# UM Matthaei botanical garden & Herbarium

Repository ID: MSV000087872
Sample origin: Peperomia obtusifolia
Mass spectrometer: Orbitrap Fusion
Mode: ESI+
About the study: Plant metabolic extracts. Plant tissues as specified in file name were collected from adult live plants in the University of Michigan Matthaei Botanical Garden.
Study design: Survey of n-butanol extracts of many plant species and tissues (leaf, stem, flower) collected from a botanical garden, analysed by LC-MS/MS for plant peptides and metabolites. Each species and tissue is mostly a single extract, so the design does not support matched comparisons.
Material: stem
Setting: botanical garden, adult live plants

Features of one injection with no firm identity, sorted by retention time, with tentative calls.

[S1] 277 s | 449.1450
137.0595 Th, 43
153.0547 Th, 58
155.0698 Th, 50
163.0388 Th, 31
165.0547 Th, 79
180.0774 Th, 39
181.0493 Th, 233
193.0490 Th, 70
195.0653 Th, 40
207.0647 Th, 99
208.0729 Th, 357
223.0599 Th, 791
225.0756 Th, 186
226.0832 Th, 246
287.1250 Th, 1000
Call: Likely formula C22H24O10 ([M+H]+, ion C22H25O10+). Likely class: Organooxygen compounds. (p = 0.87).
Annotated peaks: 137.0595 C8H9O2+ | 153.0547 C8H9O3+ | 155.0698 C8H11O3+ | 165.0547 C9H9O3+ | 181.0493 C9H9O4+ | 193.0490 C10H9O4+ | 195.0653 C10H11O4+ | 207.0647 C11H11O4+ | 208.0729 C11H12O4+• | 223.0599 C11H11O5+ | 225.0756 C11H13O5+ | 226.0832 C11H14O5+•
Chance of each structure for C22H24O10 [M+H]+: COc1cc(C(=O)C(CO)Oc2c(OC)cc(C=CC(=O)O)cc2OC)cc(OC)c1O (in silico): 15% | none of these: 85%

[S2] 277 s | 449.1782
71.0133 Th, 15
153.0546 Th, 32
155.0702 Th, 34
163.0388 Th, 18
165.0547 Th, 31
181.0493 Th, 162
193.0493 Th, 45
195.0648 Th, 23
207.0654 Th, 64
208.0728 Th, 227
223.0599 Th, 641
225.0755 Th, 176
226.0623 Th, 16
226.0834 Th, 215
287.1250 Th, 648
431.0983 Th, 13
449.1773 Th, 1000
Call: Tentative composition C21H30NaO9+. This scan alone may not settle the call. (p = 0.69).
Annotated peaks: 153.0546 C8H9O3+ | 155.0702 C8H11O3+ | 165.0547 C9H9O3+ | 181.0493 C9H9O4+ | 193.0493 C10H9O4+ | 207.0654 C11H11O4+ | 208.0728 C11H12O4+• | 223.0599 C11H11O5+ | 225.0755 C11H13O5+ | 226.0834 C11H14O5+• | 287.1250 C15H20NaO4+ | 449.1773 precursor

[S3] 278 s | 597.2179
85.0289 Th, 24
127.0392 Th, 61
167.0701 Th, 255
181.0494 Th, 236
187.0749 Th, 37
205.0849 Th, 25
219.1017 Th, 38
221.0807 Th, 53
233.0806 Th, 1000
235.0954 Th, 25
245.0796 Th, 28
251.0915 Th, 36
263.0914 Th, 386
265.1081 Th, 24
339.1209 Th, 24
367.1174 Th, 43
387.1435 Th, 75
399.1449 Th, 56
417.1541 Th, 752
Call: [M+H]+ of C28H36O14; a weak lead is COc1cc(C(=O)C2COC(c3cc(OC)c(OC4OC(CO)C(O)C(O)C4O)c(OC)c3)C2CO)cc(OC)c1O or something close to it. Likely class: Lignan glycosides. (p = 0.52).
Annotated peaks: 127.0392 C6H7O3+ | 167.0701 C9H11O3+ | 181.0494 C9H9O4+ | 221.0807 C12H13O4+ | 233.0806 C13H13O4+ | 263.0914 C14H15O5+ | 387.1435 C21H23O7+ | 399.1449 C22H23O7+ | 417.1541 C22H25O8+

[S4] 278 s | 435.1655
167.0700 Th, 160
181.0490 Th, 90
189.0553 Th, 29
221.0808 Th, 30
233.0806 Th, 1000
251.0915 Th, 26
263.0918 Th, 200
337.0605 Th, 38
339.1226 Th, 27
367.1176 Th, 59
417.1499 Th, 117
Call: Tentatively Ciwujiatone, COc1cc(C(=O)C2COC(c3cc(OC)c(O)c(OC)c3)C2CO)cc(OC)c1O (C22H26O9, [M+H]+). Likely class: Furanoid lignans. (p = 0.65).
Annotated peaks: 167.0700 C9H11O3+ | 181.0490 C9H9O4+ | 233.0806 C13H13O4+ | 263.0918 C14H15O5+ | 367.1176 C21H19O6+ (loss of CH8O3)
Chance of each structure for C22H26O9 [M+H]+: Ciwujiatone, COc1cc(C(=O)C2COC(c3cc(OC)c(O)c(OC)c3)C2CO)cc(OC)c1O: 65% | none of these: 35%

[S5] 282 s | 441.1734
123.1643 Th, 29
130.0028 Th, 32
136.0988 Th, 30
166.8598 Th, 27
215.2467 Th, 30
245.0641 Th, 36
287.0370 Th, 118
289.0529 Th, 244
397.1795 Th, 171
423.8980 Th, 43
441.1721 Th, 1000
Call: Likely formula C19H30O10 ([M+Na]+, ion C19H30NaO10+). This scan alone may not settle the call. (p = 0.93).
Annotated peaks: 245.0641 C8H14NaO7+ | 287.0370 C9H12NaO9+ | 289.0529 C9H14NaO9+ | 441.1721 precursor
Chance of each structure for C19H30O10 [M+Na]+: CC(C)C1=CC(OC2OC(COC(=O)CC(=O)O)C(O)C(O)C2O)C(C)(O)CC1: 15% | C=CC(C)(O)CCC=C(C)COC1OC(COC(=O)CC(=O)O)C(O)C(O)C1O (in silico): 4% | none of these: 81%

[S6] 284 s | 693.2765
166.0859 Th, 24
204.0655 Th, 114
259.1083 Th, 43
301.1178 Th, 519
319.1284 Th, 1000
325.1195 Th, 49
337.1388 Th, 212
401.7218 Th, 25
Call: Tentative composition C35H41N4O11+. (p = 0.74).
Annotated peaks: 204.0655 C11H10NO3+ | 259.1083 C14H15N2O3+ | 301.1178 C16H17N2O4+ | 319.1284 C16H19N2O5+ | 325.1195 C18H17N2O4+ | 337.1388 C16H21N2O6+

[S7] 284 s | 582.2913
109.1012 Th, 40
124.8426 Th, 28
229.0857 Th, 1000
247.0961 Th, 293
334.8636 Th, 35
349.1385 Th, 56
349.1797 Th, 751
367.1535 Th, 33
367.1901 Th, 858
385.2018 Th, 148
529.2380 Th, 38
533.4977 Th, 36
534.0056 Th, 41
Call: Likely formula C29H40O11 ([M+NH4]+, ion C29H44NO11+). Much of the strong signal is not assigned to this ion.

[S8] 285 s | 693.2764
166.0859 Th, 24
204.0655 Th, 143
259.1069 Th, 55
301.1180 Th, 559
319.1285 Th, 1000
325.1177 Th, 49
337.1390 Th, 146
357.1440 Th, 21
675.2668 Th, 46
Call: Likely formula C35H40N4O11 ([M+H]+, ion C35H41N4O11+). Likely class: Tetrapyrroles and derivatives. (p = 0.74).
Annotated peaks: 204.0655 C11H10NO3+ | 259.1069 C14H15N2O3+ | 301.1180 C16H17N2O4+ | 319.1285 C16H19N2O5+ | 325.1177 C18H17N2O4+ | 337.1390 C16H21N2O6+ | 675.2668 C35H39N4O10+ (loss of H2O)
Chance of each structure for C35H40N4O11 [M+H]+: COC(=O)C1C(=O)c2c([nH]c(Cc3[nH]c(C=O)c(C)c3CCO)c2C)C1c1[nH]c(C=C2NC(=O)C(C(O)CO)=C2CO)c(C)c1CCC(=O)O (in silico): 11% | none of these: 89%

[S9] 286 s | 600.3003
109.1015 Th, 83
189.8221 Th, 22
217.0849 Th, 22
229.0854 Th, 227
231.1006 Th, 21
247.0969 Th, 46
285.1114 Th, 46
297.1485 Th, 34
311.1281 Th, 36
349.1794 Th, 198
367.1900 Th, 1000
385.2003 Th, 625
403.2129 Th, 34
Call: Tentative composition C29H46NO12+. This scan alone may not settle the call. Much of the strong signal is not assigned to this ion.

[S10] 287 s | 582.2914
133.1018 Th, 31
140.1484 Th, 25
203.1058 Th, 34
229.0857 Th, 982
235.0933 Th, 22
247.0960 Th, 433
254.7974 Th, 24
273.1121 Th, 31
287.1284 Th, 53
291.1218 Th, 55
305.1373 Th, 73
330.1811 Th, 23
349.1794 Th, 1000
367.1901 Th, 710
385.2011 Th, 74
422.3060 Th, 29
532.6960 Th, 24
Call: Likely formula C29H40O11 ([M+NH4]+, ion C29H44NO11+). Much of the strong signal is not assigned to this ion.

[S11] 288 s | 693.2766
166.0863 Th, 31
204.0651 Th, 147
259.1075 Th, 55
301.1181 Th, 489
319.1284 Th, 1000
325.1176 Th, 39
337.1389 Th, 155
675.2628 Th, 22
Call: Tentative composition C35H41N4O11+. Likely class: Tetrapyrroles and derivatives. (p = 0.74).
Annotated peaks: 204.0651 C11H10NO3+ | 259.1075 C14H15N2O3+ | 301.1181 C16H17N2O4+ | 319.1284 C16H19N2O5+ | 337.1389 C16H21N2O6+

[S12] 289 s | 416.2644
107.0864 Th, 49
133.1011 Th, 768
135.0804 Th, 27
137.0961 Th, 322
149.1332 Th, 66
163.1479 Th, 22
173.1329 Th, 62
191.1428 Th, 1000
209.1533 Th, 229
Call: Likely formula C21H34O7 ([M+NH4]+, ion C21H38NO7+). (p = 0.74).
Annotated peaks: 107.0864 C8H11+ | 133.1011 C10H13+ | 137.0961 C9H13O+ | 149.1332 C11H17+ | 173.1329 C13H17+ | 191.1428 C13H19O+ | 209.1533 C13H21O2+

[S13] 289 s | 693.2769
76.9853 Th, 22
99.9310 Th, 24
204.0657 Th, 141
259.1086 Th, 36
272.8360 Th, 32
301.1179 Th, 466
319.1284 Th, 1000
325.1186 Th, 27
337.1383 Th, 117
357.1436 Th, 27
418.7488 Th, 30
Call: Likely formula C35H40N4O11 ([M+H]+, ion C35H41N4O11+). Likely class: Tetrapyrroles and derivatives. (p = 0.74).
Annotated peaks: 204.0657 C11H10NO3+ | 301.1179 C16H17N2O4+ | 319.1284 C16H19N2O5+ | 337.1383 C16H21N2O6+
Chance of each structure for C35H40N4O11 [M+H]+: COC(=O)C1C(=O)c2c([nH]c(Cc3[nH]c(C=O)c(C)c3CCO)c2C)C1c1[nH]c(C=C2NC(=O)C(C(O)CO)=C2CO)c(C)c1CCC(=O)O (in silico): 11% | none of these: 89%

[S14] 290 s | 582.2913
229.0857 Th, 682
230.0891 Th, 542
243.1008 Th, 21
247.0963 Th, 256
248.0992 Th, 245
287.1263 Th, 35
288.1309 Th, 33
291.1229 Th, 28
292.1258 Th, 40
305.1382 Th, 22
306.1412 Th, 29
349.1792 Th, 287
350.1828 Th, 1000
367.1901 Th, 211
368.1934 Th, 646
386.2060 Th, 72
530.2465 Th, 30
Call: Ion formula C29H44NO11+; adduct and structure open. This scan alone may not settle the call. (p = 0.98).
Annotated peaks: 229.0857 C14H13O3+ | 247.0963 C14H15O4+ | 350.1828 C15H28NO8+ | 368.1934 C15H30NO9+

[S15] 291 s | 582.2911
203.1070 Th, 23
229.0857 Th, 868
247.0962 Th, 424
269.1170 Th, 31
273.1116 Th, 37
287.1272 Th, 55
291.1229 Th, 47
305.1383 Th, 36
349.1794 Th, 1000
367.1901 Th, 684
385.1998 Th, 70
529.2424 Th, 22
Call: Likely formula C29H40O11 ([M+NH4]+, ion C29H44NO11+). Much of the strong signal is not assigned to this ion.

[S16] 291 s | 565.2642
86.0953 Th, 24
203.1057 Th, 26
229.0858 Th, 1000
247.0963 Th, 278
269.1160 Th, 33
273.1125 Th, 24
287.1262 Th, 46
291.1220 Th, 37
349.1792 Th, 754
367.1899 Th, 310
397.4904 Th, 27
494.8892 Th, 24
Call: Likely formula C29H40O11 ([M+H]+, ion C29H41O11+). (p = 0.73).
Annotated peaks: 229.0858 C14H13O3+ | 247.0963 C14H15O4+ | 367.1899 C23H27O4+

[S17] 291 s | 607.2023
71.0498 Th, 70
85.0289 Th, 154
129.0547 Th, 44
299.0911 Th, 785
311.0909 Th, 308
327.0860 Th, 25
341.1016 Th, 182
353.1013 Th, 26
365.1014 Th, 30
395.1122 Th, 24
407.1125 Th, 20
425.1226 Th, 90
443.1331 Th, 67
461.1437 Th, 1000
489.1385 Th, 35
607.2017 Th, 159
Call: Likely embinin, COc1ccc(-c2cc(=O)c3c(O)c(C4OC(CO)C(O)C(O)C4OC4OC(C)C(O)C(O)C4O)c(OC)cc3o2)cc1 or a close isomer (C29H34O14, [M+H]+). (p = 0.80).
Annotated peaks: 71.0498 C4H7O+ | 85.0289 C4H5O2+ | 129.0547 C6H9O3+ | 299.0911 C17H15O5+ | 311.0909 C18H15O5+ | 341.1016 C19H17O6+ | 425.1226 C23H21O8+ | 443.1331 C23H23O9+ | 461.1437 C23H25O10+ | 607.2017 precursor

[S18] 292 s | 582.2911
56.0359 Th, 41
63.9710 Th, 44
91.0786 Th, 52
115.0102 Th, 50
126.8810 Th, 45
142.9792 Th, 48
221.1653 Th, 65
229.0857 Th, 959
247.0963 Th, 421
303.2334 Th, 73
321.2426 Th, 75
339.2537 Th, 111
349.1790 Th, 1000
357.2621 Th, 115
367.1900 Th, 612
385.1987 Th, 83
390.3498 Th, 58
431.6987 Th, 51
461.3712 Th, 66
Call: Likely formula C29H40O11 ([M+NH4]+, ion C29H44NO11+). Much of the strong signal is not assigned to this ion.

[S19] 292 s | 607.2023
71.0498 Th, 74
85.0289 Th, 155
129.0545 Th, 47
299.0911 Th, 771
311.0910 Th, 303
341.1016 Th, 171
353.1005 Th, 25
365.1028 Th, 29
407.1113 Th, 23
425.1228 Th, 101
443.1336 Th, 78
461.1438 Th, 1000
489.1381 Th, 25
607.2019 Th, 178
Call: Likely embinin, COc1ccc(-c2cc(=O)c3c(O)c(C4OC(CO)C(O)C(O)C4OC4OC(C)C(O)C(O)C4O)c(OC)cc3o2)cc1 or a close isomer (C29H34O14, [M+H]+). (p = 0.80).
Annotated peaks: 71.0498 C4H7O+ | 85.0289 C4H5O2+ | 129.0545 C6H9O3+ | 299.0911 C17H15O5+ | 311.0910 C18H15O5+ | 341.1016 C19H17O6+ | 425.1228 C23H21O8+ | 443.1336 C23H23O9+ | 461.1438 C23H25O10+ | 607.2019 precursor
